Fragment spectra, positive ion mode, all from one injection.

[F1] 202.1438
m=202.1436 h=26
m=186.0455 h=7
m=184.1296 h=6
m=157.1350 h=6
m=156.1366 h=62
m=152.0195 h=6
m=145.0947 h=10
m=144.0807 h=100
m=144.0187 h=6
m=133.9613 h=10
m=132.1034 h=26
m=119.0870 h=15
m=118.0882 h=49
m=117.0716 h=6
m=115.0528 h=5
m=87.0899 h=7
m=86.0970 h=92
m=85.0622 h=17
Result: Ion formula C10H20NO3+; adduct and structure open. A better scan would help confirm this. It comes off at 2.7 min.

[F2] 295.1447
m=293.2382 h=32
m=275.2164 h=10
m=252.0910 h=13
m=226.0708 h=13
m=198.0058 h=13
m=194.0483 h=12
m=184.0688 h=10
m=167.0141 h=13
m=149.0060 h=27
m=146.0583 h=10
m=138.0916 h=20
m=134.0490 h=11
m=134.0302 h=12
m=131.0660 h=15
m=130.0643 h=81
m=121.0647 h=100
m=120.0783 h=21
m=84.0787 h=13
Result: Fragments with one fitting formula: 130.0643 C9H8N+, 121.0647 C8H9O+. Often a marker: 130.0643 (indole methylene); isomers are possible. No confident formula. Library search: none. It comes off at 2.9 min.

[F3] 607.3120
m=607.3107 h=58 [C33H43N4O7+ (precursor)]
m=482.2278 h=28 [C26H32N3O6+]
m=317.1508 h=14 [C17H21N2O4+]
m=305.1414 h=9
m=304.1402 h=12 [C13H22NO7+]
m=303.1329 h=54 [C16H19N2O4+]
m=285.1240 h=17 [C16H17N2O3+]
m=258.1293 h=16
m=257.1264 h=88 [C12H19NO5+•]
m=229.1315 h=25
m=214.1191 h=6 [C9H16N3O3+]
m=213.1015 h=7 [C13H13N2O+]
m=201.1339 h=6 [C8H17N4O2+]
m=181.1056 h=11
m=180.1017 h=100 [C10H14NO2+]
m=138.0889 h=9
m=134.0952 h=10
m=120.0803 h=7 [C8H10N+]
Result: C33H43N4O7+; most likely C33H42N4O7 as [M+H]+. No structure assigned. A better scan would help confirm this. It comes off at 2.9 min.

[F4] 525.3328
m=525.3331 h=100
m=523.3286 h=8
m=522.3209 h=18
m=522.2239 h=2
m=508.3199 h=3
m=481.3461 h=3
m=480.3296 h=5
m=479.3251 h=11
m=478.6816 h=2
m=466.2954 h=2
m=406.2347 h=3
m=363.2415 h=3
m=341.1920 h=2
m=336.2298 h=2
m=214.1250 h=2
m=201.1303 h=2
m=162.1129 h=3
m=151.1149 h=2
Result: Neutral losses: CH2O2 to 479.3251. Fragments with one fitting formula: 162.1129 C7H16NO3+. No confident formula. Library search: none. It comes off at 2.9 min.

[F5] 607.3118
m=607.3165 h=32 [C33H43N4O7+ (precursor)]
m=605.3759 h=7
m=483.2224 h=6 [C25H31N4O6+]
m=482.2272 h=21 [C26H32N3O6+]
m=317.1505 h=11 [C17H21N2O4+]
m=315.1333 h=12 [C17H19N2O4+]
m=303.1322 h=33 [C16H19N2O4+]
m=285.1235 h=14 [C16H17N2O3+]
m=259.1501 h=7
m=258.1296 h=10
m=257.1261 h=40 [C12H19NO5+•]
m=255.1151 h=6
m=229.1319 h=10
m=213.1046 h=6
m=212.1068 h=7 [C14H14NO+]
m=181.1018 h=8 [C14H13+]
m=180.1025 h=100 [C10H14NO2+]
m=120.0826 h=6
Result: C33H43N4O7+; most likely C33H42N4O7 as [M+H]+. No structure assigned. A better scan would help confirm this. It comes off at 2.9 min.

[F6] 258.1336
m=258.1341 h=100 [C12H20NO5+ (precursor)]
m=240.1213 h=6
m=222.1122 h=29 [C12H16NO3+]
m=213.1311 h=11
m=212.1278 h=81 [C11H18NO3+]
m=195.1196 h=8
m=194.1174 h=98 [C11H16NO2+]
m=180.0638 h=13
m=168.1342 h=5
m=166.1243 h=5
m=152.1082 h=6
m=129.0549 h=12 [C6H9O3+]
m=128.0699 h=5 [C6H10NO2+]
m=111.0432 h=7 [C6H7O2+]
m=110.0591 h=5 [C6H8NO+]
m=84.0844 h=4
m=83.0498 h=5 [C5H7O+]
m=82.0639 h=5
Result: C12H20NO5+; most likely C12H19NO5 as [M+H]+. No structure assigned. It comes off at 2.7 min.

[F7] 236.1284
m=236.1280 h=9 [C13H18NO3+ (precursor)]
m=225.1001 h=5
m=225.0520 h=9
m=221.1555 h=6
m=218.1192 h=17
m=217.1251 h=5
m=193.1615 h=5
m=190.1223 h=30 [C12H16NO+]
m=189.1617 h=5
m=177.1258 h=6
m=167.0898 h=9
m=166.0869 h=100 [C9H12NO2+]
m=121.0837 h=7
m=120.0804 h=46 [C8H10N+]
m=118.0858 h=14 [C5H12NO2+]
m=103.0536 h=11 [C8H7+]
m=93.0703 h=7 [C7H9+]
m=91.0538 h=8 [C7H7+]
Result: Tentative composition C13H18NO3+. It comes off at 2.8 min.
Possible structures for C13H17NO3 [M+H]+ (probability): 2-(2-methylpropanoylamino)-3-phenylpropanoic acid, CC(C)C(=O)NC(Cc1ccccc1)C(=O)O: 29%; Phe-C4:0, CCCC(=O)NC(Cc1ccccc1)C(=O)O: 16%; not listed: 55%

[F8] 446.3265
m=443.3021 h=3
m=430.3305 h=12
m=429.3163 h=18
m=428.3159 h=100 [C27H42NO3+]
m=362.2427 h=3
m=272.2099 h=3
m=271.2176 h=3
m=243.1105 h=3
m=197.1303 h=3
m=161.1312 h=8
m=157.0977 h=3
m=147.1169 h=3
m=140.1064 h=5 [C8H14NO+]
m=138.0869 h=3
m=133.1045 h=4
m=129.0652 h=5
m=128.0688 h=19
m=81.0322 h=3
Result: Ion formula C27H44NO4+; adduct and structure open. A better scan would help confirm this. It comes off at 2.9 min.

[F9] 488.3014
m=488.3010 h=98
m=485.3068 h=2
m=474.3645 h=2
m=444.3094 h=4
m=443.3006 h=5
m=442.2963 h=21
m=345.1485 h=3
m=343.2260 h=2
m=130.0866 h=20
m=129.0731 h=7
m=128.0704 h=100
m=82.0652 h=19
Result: Neutral losses: CH2O2 to 442.2963. Tentative formulas, best first: C28H42NO6+ 0.90. The first would be C28H41NO6 as [M+H]+. Under C28H42NO6+: main product ions: 442.2963 C27H40NO4+, 130.0866 C6H12NO2+, 128.0704 C6H10NO2+, 82.0652 C5H8N+. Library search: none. It comes off at 2.8 min.

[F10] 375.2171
m=357.2040 h=17 [C22H29O4+]
m=330.2169 h=25
m=329.2128 h=100
m=312.2053 h=18
m=311.2007 h=79 [C21H27O2+]
m=293.1895 h=48 [C21H25O+]
m=253.1584 h=30 [C18H21O+]
m=246.1377 h=16
m=207.1168 h=17
m=181.1007 h=23 [C14H13+]
m=171.1160 h=20 [C13H15+]
m=165.0728 h=18
m=159.1155 h=16
m=155.0855 h=17 [C12H11+]
m=145.1003 h=17 [C11H13+]
m=143.0859 h=19 [C11H11+]
m=141.0688 h=15 [C11H9+]
m=133.1000 h=17
Result: C22H31O5+; most likely C22H30O5 as [M+H]+. No structure assigned. It comes off at 2.8 min.

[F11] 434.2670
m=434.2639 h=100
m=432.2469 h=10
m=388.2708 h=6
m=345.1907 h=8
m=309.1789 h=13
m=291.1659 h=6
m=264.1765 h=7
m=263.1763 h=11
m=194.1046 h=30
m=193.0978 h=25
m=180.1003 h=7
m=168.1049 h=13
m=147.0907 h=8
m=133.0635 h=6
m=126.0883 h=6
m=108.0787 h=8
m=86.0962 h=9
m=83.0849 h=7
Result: Tentative composition C23H36N3O5+. A better scan would help confirm this. It comes off at 2.7 min.

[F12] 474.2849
m=474.2857 h=100 [C27H40NO6+ (precursor)]
m=472.2559 h=2
m=472.2336 h=1
m=429.2880 h=3
m=428.2789 h=17 [C26H38NO4+]
m=428.2293 h=3
m=382.2731 h=2
m=346.1732 h=2
m=343.2300 h=3
m=315.2305 h=2
m=310.1099 h=2
m=297.2263 h=2
m=255.1748 h=1
m=167.0741 h=1
m=116.0667 h=3
m=115.0565 h=3
m=114.0547 h=59 [C5H8NO2+]
m=96.0440 h=3 [C5H6NO+]
Result: Tentative composition C27H40NO6+. It comes off at 2.7 min.
Possible structures for C27H39NO6 [M+H]+ (probability): Prednisolamate, CCN(CC)CC(=O)OCC(=O)C1(O)CCC2C3CCC4=CC(=O)C=CC4(C)C3C(O)CC21C: 13%; CC12COC(COc3ccccc3)OC1CCC1(C)C(CC(=O)N3CCOCC3)C(O)CCC21: 8%; CC12COC(COc3ccccc3)OC1CCC1(C)C(CC(=O)N3CCC(O)C3)C(O)CCC21: 5%; COc1ccc(C2OCC3(C)C(CCC4(C)C(CC(=O)N5CCC(O)C5)C(O)CCC34)O2)cc1: 4%; not listed: 70%

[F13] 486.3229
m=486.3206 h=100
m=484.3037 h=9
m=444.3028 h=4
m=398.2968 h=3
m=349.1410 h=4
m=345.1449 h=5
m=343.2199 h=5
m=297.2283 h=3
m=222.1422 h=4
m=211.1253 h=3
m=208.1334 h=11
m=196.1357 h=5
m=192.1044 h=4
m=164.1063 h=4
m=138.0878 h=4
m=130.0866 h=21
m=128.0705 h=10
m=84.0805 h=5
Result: Fragments with one fitting formula: 130.0866 C6H12NO2+, 128.0705 C6H10NO2+, 84.0805 C5H10N+. Often a marker: 84.0805 (lysine or pipecolate immonium); isomers are possible. No confident formula. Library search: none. It comes off at 2.8 min.

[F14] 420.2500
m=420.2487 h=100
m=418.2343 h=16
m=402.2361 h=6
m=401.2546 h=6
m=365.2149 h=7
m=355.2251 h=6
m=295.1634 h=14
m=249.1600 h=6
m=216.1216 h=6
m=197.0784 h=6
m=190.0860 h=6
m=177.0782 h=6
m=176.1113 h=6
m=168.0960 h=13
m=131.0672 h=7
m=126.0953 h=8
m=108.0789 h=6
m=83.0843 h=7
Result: Tentative composition C22H34N3O5+. A better scan would help confirm this. It comes off at 2.7 min.

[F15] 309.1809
m=292.1677 h=16
m=291.1679 h=100
m=249.1204 h=6
m=246.1465 h=6
m=222.1090 h=5
m=180.1025 h=7 [C10H14NO2+]
m=172.0862 h=9
m=167.0883 h=11
m=166.0855 h=39 [C9H12NO2+]
m=164.0711 h=8 [C9H10NO2+]
m=155.0615 h=17
m=139.0950 h=7
m=138.0922 h=17 [C8H12NO+]
m=127.0997 h=9
m=126.0917 h=66 [C7H12NO+]
m=121.0869 h=7
m=97.0649 h=8 [C6H9O+]
m=83.0853 h=37 [C6H11+]
Result: C16H25N2O4+; most likely C16H24N2O4 as [M+H]+. No structure assigned. It comes off at 2.6 min.

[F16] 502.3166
m=502.3172 h=100 [C29H44NO6+ (precursor)]
m=500.3028 h=2
m=500.2701 h=2
m=499.3178 h=2
m=457.3211 h=3
m=456.3100 h=18 [C28H42NO4+]
m=439.3206 h=2
m=438.2993 h=6 [C28H40NO3+]
m=301.1570 h=2
m=147.1159 h=2
m=115.0589 h=7
m=114.0550 h=76 [C5H8NO2+]
m=96.0455 h=4
Result: Tentative composition C29H44NO6+. It comes off at 2.9 min.

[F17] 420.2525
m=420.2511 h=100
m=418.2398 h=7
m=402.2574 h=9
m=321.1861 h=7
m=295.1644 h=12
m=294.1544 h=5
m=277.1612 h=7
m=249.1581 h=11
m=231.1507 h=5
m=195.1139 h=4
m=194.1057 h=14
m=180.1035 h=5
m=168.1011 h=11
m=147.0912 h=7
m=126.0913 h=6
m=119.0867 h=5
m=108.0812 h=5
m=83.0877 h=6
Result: Fragments with one fitting formula: 147.0912 C9H11N2+, 126.0913 C7H12NO+, 108.0812 C7H10N+. No confident formula. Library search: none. It comes off at 2.7 min.

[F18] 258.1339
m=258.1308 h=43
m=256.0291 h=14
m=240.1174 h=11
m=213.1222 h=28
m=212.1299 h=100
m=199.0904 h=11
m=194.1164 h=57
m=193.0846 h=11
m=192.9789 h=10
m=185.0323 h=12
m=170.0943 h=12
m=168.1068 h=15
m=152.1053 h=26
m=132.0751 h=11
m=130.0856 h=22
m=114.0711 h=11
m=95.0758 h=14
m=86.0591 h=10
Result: Tentative composition C12H20NO5+. It comes off at 2.6 min.

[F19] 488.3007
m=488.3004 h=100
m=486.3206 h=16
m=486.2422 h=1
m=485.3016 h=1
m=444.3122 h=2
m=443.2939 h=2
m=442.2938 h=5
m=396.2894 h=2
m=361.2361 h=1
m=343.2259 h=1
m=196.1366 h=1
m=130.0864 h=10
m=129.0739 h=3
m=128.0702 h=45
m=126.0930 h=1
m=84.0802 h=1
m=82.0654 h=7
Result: Neutral losses: CH2O2 to 442.2938. Fragments with one fitting formula: 130.0864 C6H12NO2+, 82.0654 C5H8N+. No confident formula. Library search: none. It comes off at 2.9 min.

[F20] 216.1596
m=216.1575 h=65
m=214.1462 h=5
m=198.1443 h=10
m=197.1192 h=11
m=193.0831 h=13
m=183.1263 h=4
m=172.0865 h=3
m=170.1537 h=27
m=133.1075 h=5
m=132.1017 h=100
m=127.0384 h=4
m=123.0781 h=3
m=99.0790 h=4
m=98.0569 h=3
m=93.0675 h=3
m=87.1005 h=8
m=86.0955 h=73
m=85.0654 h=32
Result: Neutral losses: CH2O2 to 170.1537. Tentative formulas, best first: C11H22NO3+ 0.91. The first would be C11H21NO3 as [M+H]+. Under C11H22NO3+: fragments: 170.1537 C10H20NO+, 132.1017 C6H14NO2+, 86.0955 C5H12N+, 85.0654 C5H9O+. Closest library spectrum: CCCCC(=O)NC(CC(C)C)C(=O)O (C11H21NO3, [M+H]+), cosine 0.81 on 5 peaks; too weak to name it. It comes off at 2.9 min.

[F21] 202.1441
m=202.1443 h=40 [C10H20NO3+ (precursor)]
m=184.1333 h=12 [C10H18NO2+]
m=157.1377 h=4
m=156.1393 h=32
m=141.0827 h=2
m=133.1021 h=7
m=132.1376 h=2
m=132.1016 h=77 [C6H14NO2+]
m=87.0990 h=6
m=86.0965 h=100 [C5H12N+]
Result: C10H20NO3+; most likely C10H19NO3 as [M+H]+. No structure assigned. Likely class: Carboxylic acids and derivatives. A better scan would help confirm this. It comes off at 2.7 min.

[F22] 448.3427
m=446.2847 h=4
m=432.3430 h=4
m=431.3333 h=19
m=430.3307 h=100 [C27H44NO3+]
m=430.2614 h=3
m=429.2895 h=4
m=427.3073 h=3
m=382.2768 h=3
m=362.2456 h=3
m=204.0957 h=2
m=177.1308 h=2
m=171.1070 h=3
m=147.1221 h=4
m=145.1021 h=5
m=128.0701 h=24 [C6H10NO2+]
m=105.0688 h=3
m=100.0765 h=5 [C5H10NO+]
m=84.0866 h=3
Result: Ion formula C27H46NO4+; adduct and structure open. A better scan would help confirm this. It comes off at 2.9 min.

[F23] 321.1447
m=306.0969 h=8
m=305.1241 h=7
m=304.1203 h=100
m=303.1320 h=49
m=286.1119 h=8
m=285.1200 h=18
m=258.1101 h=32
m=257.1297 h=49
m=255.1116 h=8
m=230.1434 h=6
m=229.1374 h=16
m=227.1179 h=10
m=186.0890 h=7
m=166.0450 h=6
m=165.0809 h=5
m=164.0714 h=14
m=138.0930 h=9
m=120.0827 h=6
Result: Tentative composition C16H21N2O5+. A better scan would help confirm this. It comes off at 2.7 min.

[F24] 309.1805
m=309.1807 h=27 [C16H25N2O4+ (precursor)]
m=293.1789 h=3
m=292.1721 h=17
m=291.1700 h=100 [C16H23N2O3+]
m=184.0957 h=4 [C9H14NO3+]
m=172.0886 h=3
m=167.0889 h=2
m=166.0865 h=13 [C9H12NO2+]
m=126.0911 h=26 [C7H12NO+]
m=83.0864 h=9 [C6H11+]
Result: Ion formula C16H25N2O4+; adduct and structure open. A better scan would help confirm this. It comes off at 2.6 min.
Possible structures for C16H24N2O4 [M+H]+ (probability): C=CCC(CC=C)(C(=O)O)C(=O)NC(=O)NC1CCCCC1: 12%; not listed: 88%

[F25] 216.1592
m=198.0515 h=4
m=172.0756 h=3
m=171.0904 h=4
m=170.1590 h=7
m=170.1286 h=4
m=163.1463 h=3
m=155.9500 h=3
m=153.0278 h=4
m=143.0844 h=3
m=134.0947 h=4
m=133.1025 h=3
m=132.1011 h=76 [C6H14NO2+]
m=128.9518 h=4
m=123.1237 h=3
m=102.0895 h=3
m=87.0949 h=6
m=86.0965 h=100 [C5H12N+]
m=85.0657 h=23
Result: C11H22NO3+; most likely C11H21NO3 as [M+H]+. No structure assigned. Likely class: Carboxylic acids and derivatives. A better scan would help confirm this. It comes off at 2.9 min.

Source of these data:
Organism or sample type: Homo sapiens
Acquired on: maXis
Study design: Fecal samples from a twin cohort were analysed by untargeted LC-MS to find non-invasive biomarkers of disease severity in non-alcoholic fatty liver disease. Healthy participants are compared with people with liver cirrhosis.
Material: feces
Method: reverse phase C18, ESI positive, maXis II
Clinical group: healthy
Extract: methanol-water (1:1)
Dataset: twin study
